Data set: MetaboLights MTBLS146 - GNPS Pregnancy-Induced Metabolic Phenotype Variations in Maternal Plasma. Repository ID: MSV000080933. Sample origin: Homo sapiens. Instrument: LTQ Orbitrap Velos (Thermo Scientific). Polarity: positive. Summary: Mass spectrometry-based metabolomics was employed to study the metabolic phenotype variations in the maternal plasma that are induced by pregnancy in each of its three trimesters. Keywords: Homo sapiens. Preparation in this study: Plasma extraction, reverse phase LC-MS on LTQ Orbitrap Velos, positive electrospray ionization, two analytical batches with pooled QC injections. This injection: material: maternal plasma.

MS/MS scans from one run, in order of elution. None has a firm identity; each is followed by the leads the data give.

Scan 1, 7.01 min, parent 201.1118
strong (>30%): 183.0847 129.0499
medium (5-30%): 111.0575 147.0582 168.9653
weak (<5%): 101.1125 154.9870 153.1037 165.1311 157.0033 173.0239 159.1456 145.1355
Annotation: Tentative composition C10H17O4+. This scan alone may not settle the call. Much of the strong signal is not assigned to this ion.

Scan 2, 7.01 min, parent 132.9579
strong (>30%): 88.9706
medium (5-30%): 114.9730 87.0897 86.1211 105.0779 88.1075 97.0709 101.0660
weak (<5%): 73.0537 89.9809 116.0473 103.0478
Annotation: Reads as inorganic or metal-containing ion. This scan alone may not settle the call.

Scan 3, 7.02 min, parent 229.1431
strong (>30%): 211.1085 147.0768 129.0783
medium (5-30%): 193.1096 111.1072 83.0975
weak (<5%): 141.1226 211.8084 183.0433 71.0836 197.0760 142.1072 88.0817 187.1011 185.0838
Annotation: Tentative composition C12H21O4+. This scan alone may not settle the call. Much of the strong signal is not assigned to this ion.

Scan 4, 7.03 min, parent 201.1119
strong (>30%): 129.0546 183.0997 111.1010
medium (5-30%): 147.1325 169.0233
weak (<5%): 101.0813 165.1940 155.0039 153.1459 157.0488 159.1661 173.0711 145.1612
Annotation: Tentative composition C10H17O4+. This scan alone may not settle the call.

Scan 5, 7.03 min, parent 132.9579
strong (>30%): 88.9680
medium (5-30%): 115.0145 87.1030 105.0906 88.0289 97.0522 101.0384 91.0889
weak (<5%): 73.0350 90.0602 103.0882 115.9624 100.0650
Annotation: Reads as inorganic or metal-containing ion. This scan alone may not settle the call.

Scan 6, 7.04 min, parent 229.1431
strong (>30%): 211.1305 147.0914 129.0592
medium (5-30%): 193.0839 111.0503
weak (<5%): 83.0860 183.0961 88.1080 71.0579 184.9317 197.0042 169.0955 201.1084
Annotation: Tentative composition C12H21O4+. This scan alone may not settle the call.

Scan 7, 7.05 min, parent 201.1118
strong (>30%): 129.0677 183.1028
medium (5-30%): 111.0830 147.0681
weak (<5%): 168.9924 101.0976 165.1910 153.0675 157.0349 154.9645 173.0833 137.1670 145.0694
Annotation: Tentative composition C10H17O4+. This scan alone may not settle the call. Much of the strong signal is not assigned to this ion.

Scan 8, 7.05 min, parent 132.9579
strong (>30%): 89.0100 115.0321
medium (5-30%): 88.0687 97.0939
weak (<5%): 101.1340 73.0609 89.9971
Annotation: Reads as inorganic or metal-containing ion. This scan alone may not settle the call.
